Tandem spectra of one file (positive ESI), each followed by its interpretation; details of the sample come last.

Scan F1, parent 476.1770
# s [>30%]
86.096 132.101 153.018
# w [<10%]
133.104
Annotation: Best ion formula, uncertain: C20H30NO12+. Class: Carboxylic acids and derivatives. (p = 0.73). Observed at 0.4 min.
Fragment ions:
  m/z 86.096 C5H12N+
  m/z 132.101 C6H14NO2+
  m/z 153.018 C7H5O4+

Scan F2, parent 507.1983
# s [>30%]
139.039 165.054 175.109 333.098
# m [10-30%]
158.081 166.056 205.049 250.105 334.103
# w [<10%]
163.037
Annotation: Likely formula C24H30N2O10 ([M+H]+, ion C24H31N2O10+). (p = 0.78). Observed at 1.3 min.
Fragment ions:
  m/z 139.039 C7H7O3+
  m/z 158.081 C7H12NO3+
  m/z 163.037 C9H7O3+
  m/z 165.054 C9H9O3+
  m/z 175.109 C7H15N2O3+
  m/z 205.049 C11H9O4+
  m/z 250.105 C13H16NO4+
  m/z 333.098 C17H17O7+

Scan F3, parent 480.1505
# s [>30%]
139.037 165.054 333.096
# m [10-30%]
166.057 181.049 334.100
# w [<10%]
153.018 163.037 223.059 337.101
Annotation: No formula scored well. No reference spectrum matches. Observed at 1.3 min.

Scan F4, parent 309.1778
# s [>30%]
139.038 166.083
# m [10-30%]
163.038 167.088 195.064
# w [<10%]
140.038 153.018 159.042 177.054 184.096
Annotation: Best ion formula, uncertain: C14H26N2NaO4+. (p = 0.76). Observed at 1.3 min.
Fragment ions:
  m/z 139.038 C7H7O3+
  m/z 153.018 C7H5O4+
  m/z 166.083 C7H13NNaO2+
  m/z 195.064 C8H12NaO4+

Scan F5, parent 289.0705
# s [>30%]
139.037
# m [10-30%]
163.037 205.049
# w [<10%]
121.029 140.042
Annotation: The ion is C15H13O6+. This scan alone may not settle the call. Some main peaks are unassigned, so the spectrum may be mixed. Observed at 1.4 min.

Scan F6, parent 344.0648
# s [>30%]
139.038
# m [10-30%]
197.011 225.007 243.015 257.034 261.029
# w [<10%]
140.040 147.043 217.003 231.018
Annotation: Tentative formulas, best first: C13H15ClN3O6+, score 0.15. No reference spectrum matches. Observed at 1.5 min.

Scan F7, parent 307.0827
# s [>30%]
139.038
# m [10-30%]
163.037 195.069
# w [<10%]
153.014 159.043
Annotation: Likely Epigallocatechin, Oc1cc(O)c2c(c1)OC(c1cc(O)c(O)c(O)c1)C(O)C2 or a close isomer (C15H14O7, [M+H]+). (p = 0.71). Observed at 1.7 min.
Structure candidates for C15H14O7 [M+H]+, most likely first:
  Epigallocatechin, Oc1cc(O)c2c(c1)OC(c1cc(O)c(O)c(O)c1)C(O)C2: 19%
  Oc1cc(O)c2c(c1)OC(c1cc(O)c(O)cc1O)C(O)C2: 3%
  something else: 78%
Fragment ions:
  m/z 139.038 C7H7O3+
  m/z 159.043 C10H7O2+
  m/z 163.037 C9H7O3+

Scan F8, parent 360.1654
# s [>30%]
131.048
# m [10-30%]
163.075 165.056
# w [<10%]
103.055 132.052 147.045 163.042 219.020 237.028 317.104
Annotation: Likely coniferin, COc1cc(C=CCO)ccc1OC1OC(CO)C(O)C(O)C1O or a close isomer (C16H22O8, [M+NH4]+). (p = 0.75). Observed at 1.8 min.
Structure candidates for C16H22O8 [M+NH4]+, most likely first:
  coniferin, COc1cc(C=CCO)ccc1OC1OC(CO)C(O)C(O)C1O: 38%
  COc1cc(C=CCOC2OC(CO)C(O)C(O)C2O)ccc1O: 8%
  something else: 54%
Fragment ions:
  m/z 103.055 C8H7+
  m/z 131.048 C9H7O+
  m/z 147.045 C9H7O2+
  m/z 163.075 C10H11O2+
  m/z 165.056 C9H9O3+

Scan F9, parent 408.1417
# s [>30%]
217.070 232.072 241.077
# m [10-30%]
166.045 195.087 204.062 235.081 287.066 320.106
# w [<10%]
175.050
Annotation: Tentative formulas, best first: C18H22N3O8+, score 0.38; C19H26N3O3S2+, score 0.15. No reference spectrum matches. Observed at 2.1 min.

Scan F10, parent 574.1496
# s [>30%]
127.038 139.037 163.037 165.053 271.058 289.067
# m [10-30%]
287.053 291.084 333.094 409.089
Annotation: Tentative formulas, best first: C34H24NO8+, score 0.12; C32H25NNaO8+, score 0.09. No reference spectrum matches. Observed at 2.8 min.

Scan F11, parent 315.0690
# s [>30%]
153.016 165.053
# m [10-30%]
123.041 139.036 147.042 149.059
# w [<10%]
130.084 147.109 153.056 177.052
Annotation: Mass differences fit C6H10O5 to 153.016, C6H8O6 to 139.036. Tentative formulas, best first: C11H16NaO9+, score 0.45; C12H16ClN4O2S+, score 0.10. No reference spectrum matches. Observed at 2.9 min.

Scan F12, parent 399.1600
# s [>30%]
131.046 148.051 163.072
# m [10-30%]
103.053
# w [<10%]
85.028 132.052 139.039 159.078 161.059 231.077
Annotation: No formula scored well. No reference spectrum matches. Observed at 2.9 min.

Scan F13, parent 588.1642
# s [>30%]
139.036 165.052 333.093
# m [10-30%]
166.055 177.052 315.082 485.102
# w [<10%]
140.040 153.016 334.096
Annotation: No formula scored well. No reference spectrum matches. Observed at 3.0 min.

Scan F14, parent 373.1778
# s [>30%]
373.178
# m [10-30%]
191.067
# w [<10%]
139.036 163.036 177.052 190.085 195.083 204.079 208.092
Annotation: Tentative formulas, best first: C17H29N2O5S+, score 0.10. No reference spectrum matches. Observed at 3.0 min.

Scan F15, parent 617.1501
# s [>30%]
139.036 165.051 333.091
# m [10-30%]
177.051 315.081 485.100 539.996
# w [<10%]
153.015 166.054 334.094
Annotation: Likely Vicenin 2, O=c1cc(-c2ccc(O)cc2)oc2c(C3OC(CO)C(O)C(O)C3O)c(O)c(C3OC(CO)C(O)C(O)C3O)c(O)c12 or a close isomer (C27H30O15, [M+Na]+). This ion alone may not settle the call. (p = 0.73). Observed at 3.3 min.
Fragment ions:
  m/z 139.036 C5H8NaO3+
  m/z 153.015 C5H6NaO4+
  m/z 165.051 C7H10NaO3+
  m/z 177.051 C8H10NaO3+
  m/z 485.100 C22H22NaO11+

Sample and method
Source given for the study: food fermentation metagenome
Acquired on: maXis
Preparation in this study: Standard ethanol extraction of foods; C18 reversed-phase UHPLC on Bruker maXis Impact QTOF, positive polarity data-dependent MS/MS.
Study design: Global FoodOmics study of food samples including chocolate, tea, egg, dairy and others from a plate of fermented or ethanol-extracted foods. Runs are different food items analysed by LC-MS/MS, plus solvent blanks and standards. The design is a survey of food types rather than a treatment comparison.
Method: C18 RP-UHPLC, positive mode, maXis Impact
Extract: ethanol
Project: GFOP - Food - Plate6 chocolate tea egg
